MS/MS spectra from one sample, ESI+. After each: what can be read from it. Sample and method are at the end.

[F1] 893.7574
mass=163.1120;height=5 (C11H15O+)
mass=164.1133;height=2
mass=165.0909;height=25 (C10H13O2+)
mass=166.0952;height=4
mass=179.1053;height=1
mass=191.1069;height=4 (C12H15O2+)
mass=201.1267;height=1
mass=205.1219;height=4 (C13H17O2+)
mass=219.1383;height=5 (C14H19O2+)
mass=233.1526;height=2
mass=247.1724;height=2
mass=275.2014;height=2
mass=289.2151;height=2
mass=303.2292;height=2
mass=345.2794;height=1
mass=359.3001;height=1
mass=373.3060;height=1
mass=401.3412;height=2
mass=411.3636;height=2
mass=429.3715;height=100 (C29H49O2+)
mass=430.3752;height=27
mass=431.3752;height=5
mass=532.2412;height=3
mass=533.2446;height=2
mass=550.2479;height=2
mass=551.2507;height=2
mass=560.2338;height=1
mass=591.2597;height=3
mass=592.2625;height=8
mass=593.2651;height=12
mass=594.2679;height=4
mass=609.2673;height=2
mass=610.2661;height=5
mass=611.2767;height=5
mass=871.5597;height=1
mass=889.5704;height=2
Result: Ion formula C58H101O6+; adduct and structure open. A better scan would help confirm this. RT = 9.1 min

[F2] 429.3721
mass=95.0890;height=4
mass=107.0868;height=5
mass=109.1024;height=4
mass=135.0823;height=3
mass=137.0945;height=6
mass=149.0959;height=12 (C10H13O+)
mass=151.0770;height=5
mass=159.1226;height=4
mass=161.0931;height=2
mass=163.1112;height=14 (C11H15O+)
mass=165.0917;height=100 (C10H13O2+)
mass=166.0943;height=8
mass=167.0709;height=12
mass=175.0772;height=3
mass=175.1119;height=5 (C12H15O+)
mass=177.0898;height=29
mass=177.1283;height=4
mass=179.1056;height=4
mass=181.0847;height=4
mass=186.1050;height=3
mass=187.1094;height=7
mass=188.1227;height=3
mass=189.0890;height=3
mass=189.1285;height=5
mass=191.1070;height=23 (C12H15O2+)
mass=191.1394;height=4
mass=201.1258;height=8
mass=203.1025;height=4
mass=205.0859;height=6
mass=205.1226;height=17 (C13H17O2+)
mass=219.1362;height=8
mass=233.1519;height=5
mass=247.1678;height=4
mass=261.1831;height=3
mass=285.2194;height=3
mass=429.3769;height=6 (C29H49O2+ precursor)
Result: Ion formula C29H49O2+; adduct and structure open. A better scan would help confirm this. RT = 9.1 min.
Structure candidates for C29H48O2 [M+H]+, most likely first: C=C(C)CCCC(C)CCCC(C)CCCC1(C)CCc2c(C)c(O)c(C)c(C)c2O1 (0.30); C=C(C)C(CCC(C)CCCC(C)C)CCC1(C)CCc2c(C)c(O)c(C)c(C)c2O1 (0.03); none of these (0.67)

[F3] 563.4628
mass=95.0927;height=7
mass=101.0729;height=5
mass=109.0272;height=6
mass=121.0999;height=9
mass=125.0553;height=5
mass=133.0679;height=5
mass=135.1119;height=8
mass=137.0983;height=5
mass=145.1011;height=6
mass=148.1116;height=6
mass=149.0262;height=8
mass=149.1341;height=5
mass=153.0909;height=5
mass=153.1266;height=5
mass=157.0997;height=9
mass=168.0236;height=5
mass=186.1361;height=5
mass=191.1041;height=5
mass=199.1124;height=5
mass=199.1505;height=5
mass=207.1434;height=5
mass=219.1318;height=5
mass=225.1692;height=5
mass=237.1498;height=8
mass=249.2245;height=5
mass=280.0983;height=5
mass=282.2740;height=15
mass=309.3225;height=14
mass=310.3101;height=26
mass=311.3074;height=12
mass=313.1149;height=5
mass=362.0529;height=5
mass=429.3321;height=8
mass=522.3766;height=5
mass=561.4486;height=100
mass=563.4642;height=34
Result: Fragments with one fitting formula: 148.1116 C10H14N+, 145.1011 C11H13+, 135.1119 C5H15N2O2+. Ranked ion formulas (unconfirmed): C30H63N2O7+ (51% of fragment height). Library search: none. RT = 9.1 min

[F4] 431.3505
mass=135.0819;height=16
mass=136.0876;height=8
mass=137.0596;height=11 (C8H9O2+)
mass=137.0940;height=7
mass=138.0795;height=6
mass=140.0813;height=13
mass=151.0770;height=45
mass=165.0566;height=15
mass=165.0916;height=26 (C10H13O2+)
mass=166.0950;height=9
mass=167.0692;height=100 (C9H11O3+)
mass=168.0775;height=10 (C9H12O3+•)
mass=169.0834;height=6
mass=173.1358;height=6
mass=175.0778;height=13
mass=175.1085;height=10
mass=175.1523;height=6
mass=177.0910;height=16 (C11H13O2+)
mass=179.0713;height=11
mass=187.1110;height=9 (C13H15O+)
mass=187.1424;height=8
mass=189.0915;height=10 (C12H13O2+)
mass=191.1051;height=10
mass=193.0853;height=10 (C11H13O3+)
mass=201.1276;height=9 (C14H17O+)
mass=201.1648;height=9
mass=203.1055;height=12 (C13H15O2+)
mass=205.1211;height=7 (C13H17O2+)
mass=207.1020;height=24 (C12H15O3+)
mass=215.1424;height=7 (C15H19O+)
mass=217.1239;height=7
mass=221.1168;height=17 (C13H17O3+)
mass=395.3672;height=7
mass=429.3052;height=8
mass=429.3287;height=9
mass=431.3499;height=7 (C28H47O3+ precursor)
Result: Best ion formula, uncertain: C28H47O3+. A better scan would help confirm this. RT = 9.2 min

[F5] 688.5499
mass=109.1022;height=3
mass=111.0445;height=11 (C6H7O2+)
mass=111.1193;height=2
mass=125.0595;height=4
mass=135.1164;height=5 (C10H15+)
mass=137.0610;height=4
mass=137.1319;height=2
mass=149.1327;height=4
mass=163.1115;height=14 (C11H15O+)
mass=165.0902;height=2
mass=177.1252;height=4
mass=181.1221;height=100 (C11H17O2+)
mass=182.1269;height=10
mass=183.1384;height=14 (C11H19O2+)
mass=184.1403;height=3
mass=203.1082;height=4
mass=205.1231;height=3
mass=231.1011;height=7 (C14H15O3+)
mass=232.1069;height=2
mass=273.1853;height=7 (C18H25O2+)
mass=274.1888;height=2
mass=282.2802;height=3
mass=283.1709;height=5
mass=301.1807;height=58 (C19H25O3+)
mass=302.1835;height=7
mass=307.3018;height=3
mass=319.1900;height=14 (C19H27O4+)
mass=329.1772;height=4
mass=347.1841;height=3
mass=383.3338;height=3
mass=403.3579;height=2
mass=427.3572;height=2
mass=565.4641;height=4
mass=589.4589;height=3
mass=607.4753;height=3
mass=625.4832;height=3
Result: Best ion formula, uncertain: C42H74NO6+. A better scan would help confirm this. RT = 9.2 min

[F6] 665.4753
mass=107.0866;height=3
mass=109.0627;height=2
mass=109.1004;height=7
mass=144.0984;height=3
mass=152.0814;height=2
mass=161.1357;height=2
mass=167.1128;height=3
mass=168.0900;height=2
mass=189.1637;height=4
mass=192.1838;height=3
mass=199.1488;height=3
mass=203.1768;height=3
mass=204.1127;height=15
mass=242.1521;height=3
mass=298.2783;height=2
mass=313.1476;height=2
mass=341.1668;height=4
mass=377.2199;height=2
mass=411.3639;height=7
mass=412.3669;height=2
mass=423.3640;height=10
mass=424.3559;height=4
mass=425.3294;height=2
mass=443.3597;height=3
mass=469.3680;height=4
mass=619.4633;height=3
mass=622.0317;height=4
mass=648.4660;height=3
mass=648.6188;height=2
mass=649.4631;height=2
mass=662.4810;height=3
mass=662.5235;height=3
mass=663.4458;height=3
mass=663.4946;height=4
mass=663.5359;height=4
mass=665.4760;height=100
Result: Fragments with one fitting formula: 152.0814 C7H10N3O+, 109.1004 C8H13+. No formula scored well. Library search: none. RT = 9.2 min

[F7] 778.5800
mass=123.1162;height=1 (C9H15+)
mass=132.1059;height=1
mass=147.1158;height=1 (C11H15+)
mass=151.1101;height=1 (C8H16NaO+)
mass=182.1315;height=1
mass=207.1353;height=1 (C11H20NaO2+)
mass=219.1395;height=1
mass=225.0405;height=1
mass=227.1263;height=1 (C10H20NaO4+)
mass=233.1454;height=1
mass=235.2029;height=1 (C14H28NaO+)
mass=239.1261;height=1 (C11H20NaO4+)
mass=307.1527;height=1
mass=333.2005;height=1
mass=334.2076;height=1
mass=352.1859;height=1
mass=355.0758;height=1
mass=411.3624;height=1 (C29H47O+)
mass=496.3230;height=1 (C25H47NNaO7+)
mass=497.3427;height=1 (C26H50NaO7+)
mass=503.2430;height=1
mass=565.2466;height=2
mass=566.2423;height=1
mass=598.5178;height=1 (C37H69NNaO3+ loss of C6H12O6)
mass=760.5822;height=1
mass=775.5872;height=1
mass=776.5389;height=1
mass=776.5977;height=1
mass=778.5793;height=100 (C43H81NNaO9+ precursor)
Result: Best ion formula, uncertain: C43H81NNaO9+. A better scan would help confirm this. RT = 9.3 min

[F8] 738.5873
mass=95.0865;height=3
mass=96.0819;height=3
mass=107.0858;height=5 (C8H11+)
mass=133.1012;height=9 (C10H13+)
mass=135.1169;height=4 (C10H15+)
mass=147.1190;height=4
mass=162.1373;height=3
mass=165.0948;height=3
mass=175.1495;height=7
mass=177.1254;height=3
mass=207.1349;height=3
mass=217.1945;height=4 (C16H25+)
mass=234.1468;height=3
mass=239.0898;height=4
mass=247.2392;height=4
mass=259.2433;height=16
mass=260.2434;height=3
mass=261.2581;height=3
mass=276.2685;height=100 (C19H34N+)
mass=277.2704;height=33
mass=282.2790;height=4 (C18H36NO+)
mass=293.1345;height=3
mass=294.2789;height=14 (C19H36NO+)
mass=300.2916;height=18
mass=306.1477;height=3
mass=366.3366;height=9 (C23H44NO2+)
mass=367.3375;height=4
mass=379.3541;height=3
mass=396.3515;height=9
mass=411.3636;height=7
mass=558.5289;height=10
mass=559.5358;height=6
mass=560.5430;height=7
mass=561.5479;height=3
mass=735.4863;height=3
mass=735.5496;height=5
Result: Likely formula C43H79NO8 ([M+H]+, ion C43H80NO8+). A better scan would help confirm this. RT = 9.3 min

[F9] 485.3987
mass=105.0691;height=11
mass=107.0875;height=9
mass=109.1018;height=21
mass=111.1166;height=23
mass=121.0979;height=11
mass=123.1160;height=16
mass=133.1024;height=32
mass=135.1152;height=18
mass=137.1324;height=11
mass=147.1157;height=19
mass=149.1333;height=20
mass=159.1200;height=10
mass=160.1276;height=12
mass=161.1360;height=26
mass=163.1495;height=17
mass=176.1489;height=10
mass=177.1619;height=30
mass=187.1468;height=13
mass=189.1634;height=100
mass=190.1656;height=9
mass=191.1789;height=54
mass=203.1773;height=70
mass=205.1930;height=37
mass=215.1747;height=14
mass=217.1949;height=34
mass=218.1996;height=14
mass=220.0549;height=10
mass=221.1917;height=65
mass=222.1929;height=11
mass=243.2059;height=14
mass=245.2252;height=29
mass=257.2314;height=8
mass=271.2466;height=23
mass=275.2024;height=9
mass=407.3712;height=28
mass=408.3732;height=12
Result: Ion formula C32H53O3+; adduct and structure open. A better scan would help confirm this. RT = 9.3 min

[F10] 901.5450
mass=117.0918;height=3
mass=183.1095;height=3
mass=233.1161;height=2
mass=411.2733;height=2
mass=519.2575;height=3
mass=520.2383;height=4
mass=520.2786;height=2
mass=533.2550;height=29
mass=534.2557;height=11
mass=537.2618;height=2
mass=547.2355;height=6 (C33H31N4O4+)
mass=548.2290;height=3
mass=548.2681;height=4
mass=549.2526;height=3
mass=561.2391;height=4
mass=575.2704;height=3
mass=576.2755;height=2
mass=588.3900;height=2
mass=591.2602;height=3
mass=592.2678;height=28 (C37H38NO6+)
mass=593.2764;height=100 (C35H37N4O5+)
mass=594.2787;height=42
mass=595.2811;height=9
mass=607.2520;height=10 (C35H35N4O6+)
mass=608.2675;height=4
mass=611.2432;height=4
mass=624.2473;height=5
mass=625.2690;height=8
mass=882.5293;height=3
mass=883.5368;height=23 (C55H71N4O6+ loss of H2O)
mass=884.5287;height=13
mass=885.5525;height=19
mass=886.5612;height=6
mass=887.5434;height=4
mass=899.5253;height=10
mass=901.5437;height=38 (C55H73N4O7+ precursor)
Result: Likely formula C55H72N4O7 ([M+H]+, ion C55H73N4O7+). Likely class: Tetrapyrroles and derivatives. RT = 9.4 min

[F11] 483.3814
mass=95.0850;height=14 (C7H11+)
mass=96.0903;height=6
mass=105.0706;height=8 (C8H9+)
mass=107.0849;height=19 (C8H11+)
mass=109.1029;height=22
mass=111.1198;height=7
mass=121.1001;height=15 (C9H13+)
mass=123.1175;height=12 (C9H15+)
mass=135.1159;height=9 (C10H15+)
mass=136.1200;height=8
mass=137.1253;height=8
mass=147.1137;height=7
mass=148.1250;height=6
mass=149.0965;height=100 (C10H13O+)
mass=149.1322;height=17 (C11H17+)
mass=163.1125;height=12 (C11H15O+)
mass=163.1489;height=19 (C12H19+)
mass=175.1511;height=8
mass=177.1320;height=20
mass=177.1638;height=6 (C13H21+)
mass=187.1484;height=12 (C14H19+)
mass=189.1659;height=14
mass=205.1545;height=10
mass=205.1939;height=6 (C15H25+)
mass=206.1576;height=9
mass=217.0522;height=58
mass=219.0568;height=10
mass=219.1787;height=14
mass=219.2094;height=36 (C16H27+)
mass=220.2166;height=7
mass=231.1745;height=8 (C16H23O+)
mass=235.0610;height=24
mass=305.3101;height=6
mass=313.2502;height=6
mass=423.3560;height=16
mass=481.2710;height=6
Result: Best ion formula, uncertain: C32H51O3+. RT = 9.4 min

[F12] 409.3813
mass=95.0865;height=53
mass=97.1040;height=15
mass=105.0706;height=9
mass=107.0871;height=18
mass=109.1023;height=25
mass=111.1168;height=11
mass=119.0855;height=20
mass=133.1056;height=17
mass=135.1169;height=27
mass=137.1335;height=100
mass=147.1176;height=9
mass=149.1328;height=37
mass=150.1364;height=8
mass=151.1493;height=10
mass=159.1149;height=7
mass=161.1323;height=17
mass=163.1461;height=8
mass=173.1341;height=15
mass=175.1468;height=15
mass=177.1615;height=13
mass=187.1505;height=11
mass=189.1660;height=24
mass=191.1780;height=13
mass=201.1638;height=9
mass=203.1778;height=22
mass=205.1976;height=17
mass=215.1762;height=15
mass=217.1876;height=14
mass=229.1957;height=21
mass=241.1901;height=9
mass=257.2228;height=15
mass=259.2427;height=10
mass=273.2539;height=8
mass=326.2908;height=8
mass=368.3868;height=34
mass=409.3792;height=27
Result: Ion formula C30H49+; adduct and structure open. A better scan would help confirm this. RT = 9.4 min

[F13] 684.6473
mass=135.0774;height=7
mass=135.1190;height=18
mass=149.1332;height=6 (C11H17+)
mass=163.1580;height=6
mass=175.1487;height=5 (C13H19+)
mass=181.1171;height=8
mass=195.0646;height=6
mass=195.1084;height=6
mass=201.1617;height=6
mass=207.0755;height=9
mass=247.2462;height=5
mass=264.2688;height=35 (C18H34N+)
mass=265.2592;height=22
mass=266.2625;height=7
mass=270.2809;height=10
mass=282.1289;height=7
mass=282.2797;height=100 (C18H36NO+)
mass=283.2798;height=13
mass=299.3013;height=6
mass=300.2892;height=64 (C18H38NO2+)
mass=301.2938;height=11
mass=314.2544;height=6
mass=331.2211;height=5
mass=355.0953;height=6
mass=384.3758;height=7
mass=411.3603;height=15
mass=429.3773;height=7
mass=439.3202;height=6
mass=445.3478;height=5
mass=457.3364;height=9
mass=458.3347;height=8
mass=605.5366;height=5
mass=630.6183;height=6 (C42H80NO2+ loss of 3 H2O)
mass=633.5202;height=6
mass=666.6346;height=30
mass=667.6400;height=11
Result: Likely formula C42H85NO5 ([M+H]+, ion C42H86NO5+). Likely class: Sphingolipids. A better scan would help confirm this. RT = 9.4 min

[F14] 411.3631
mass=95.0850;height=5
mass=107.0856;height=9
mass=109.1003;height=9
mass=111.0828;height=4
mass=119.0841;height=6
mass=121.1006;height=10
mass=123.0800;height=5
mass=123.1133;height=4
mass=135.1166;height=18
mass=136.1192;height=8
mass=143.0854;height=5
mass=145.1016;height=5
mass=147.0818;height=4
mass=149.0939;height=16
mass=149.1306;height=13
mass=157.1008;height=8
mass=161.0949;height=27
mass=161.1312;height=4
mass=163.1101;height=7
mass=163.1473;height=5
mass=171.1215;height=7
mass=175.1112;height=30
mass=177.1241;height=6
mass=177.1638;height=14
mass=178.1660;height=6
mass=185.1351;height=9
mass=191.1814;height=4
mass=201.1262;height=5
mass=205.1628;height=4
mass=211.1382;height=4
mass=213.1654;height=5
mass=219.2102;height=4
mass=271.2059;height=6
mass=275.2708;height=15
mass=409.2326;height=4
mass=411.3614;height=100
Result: Ion formula C29H47O+; adduct and structure open. A better scan would help confirm this. RT = 9.6 min

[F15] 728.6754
mass=95.0864;height=8 (C7H11+)
mass=135.1170;height=13 (C10H15+)
mass=161.1336;height=9
mass=163.1487;height=10 (C12H19+)
mass=177.1668;height=14
mass=187.1532;height=12
mass=189.1565;height=8
mass=203.1411;height=9
mass=213.1651;height=11
mass=235.2086;height=8
mass=240.2824;height=8
mass=264.2691;height=21 (C18H34N+)
mass=265.2516;height=13 (C18H33O+)
mass=265.2712;height=15
mass=282.2798;height=100 (C18H36NO+)
mass=283.2800;height=14
mass=292.2995;height=20 (C20H38N+)
mass=293.2812;height=11
mass=300.2858;height=27
mass=310.3110;height=34 (C20H40NO+)
mass=311.3081;height=13
mass=317.1689;height=8
mass=318.2975;height=12
mass=328.3199;height=27 (C20H42NO2+)
mass=393.3747;height=10
mass=410.4081;height=9
mass=421.3509;height=15 (C23H49O6+)
mass=424.3822;height=8
mass=674.6611;height=9
mass=675.6545;height=14
mass=692.6541;height=23 (C44H86NO4+ loss of 2 H2O)
mass=693.6667;height=10
mass=710.6614;height=43 (C44H88NO5+ loss of H2O)
mass=711.6672;height=26
mass=712.6689;height=11
mass=725.5848;height=8
Result: Best ion formula, uncertain: C44H90NO6+. Likely class: Sphingolipids. RT = 9.6 min

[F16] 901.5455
mass=462.2412;height=4 (C32H32NO2+)
mass=492.2523;height=5 (C33H34NO3+)
mass=520.2499;height=17
mass=521.2542;height=8
mass=533.2559;height=43 (C33H33N4O3+)
mass=534.2624;height=14 (C35H36NO4+)
mass=535.2731;height=6 (C38H35N2O+)
mass=547.2439;height=5 (C31H35N2O7+)
mass=548.2729;height=12 (C31H38N3O6+)
mass=566.1754;height=5
mass=575.2696;height=4
mass=576.2658;height=4
mass=591.2602;height=21 (C35H35N4O5+)
mass=592.2676;height=32 (C37H38NO6+)
mass=593.2764;height=100 (C35H37N4O5+)
mass=594.2830;height=32 (C37H40NO6+)
mass=606.2559;height=5
mass=607.2521;height=11 (C35H35N4O6+)
mass=608.2621;height=9 (C37H38NO7+)
mass=609.2769;height=13
mass=623.2451;height=5
mass=625.2679;height=5 (C35H37N4O7+)
mass=626.2724;height=4
mass=627.2854;height=12 (C40H39N2O5+)
mass=825.5363;height=11
mass=826.5250;height=10
mass=843.4984;height=6
mass=866.5282;height=7
mass=869.5226;height=30 (C54H69N4O6+ loss of CH4O)
mass=870.5212;height=16
mass=871.5294;height=4
mass=883.5281;height=21
mass=884.5418;height=13 (C55H72N4O6+•)
mass=885.5505;height=49
mass=886.5488;height=35
mass=901.5430;height=53 (C55H73N4O7+ precursor)
Result: Best ion formula, uncertain: C55H73N4O7+. This ion alone may not settle the call. RT = 9.7 min

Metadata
Sample origin: Atta texana
Acquired on: maXis
Sample: setting: fungus garden layer C; material: fungus garden; extract: dichloromethane-methanol (2:1); method: C18 reversed phase LC, maXis Q-TOF, ESI positive
Dataset: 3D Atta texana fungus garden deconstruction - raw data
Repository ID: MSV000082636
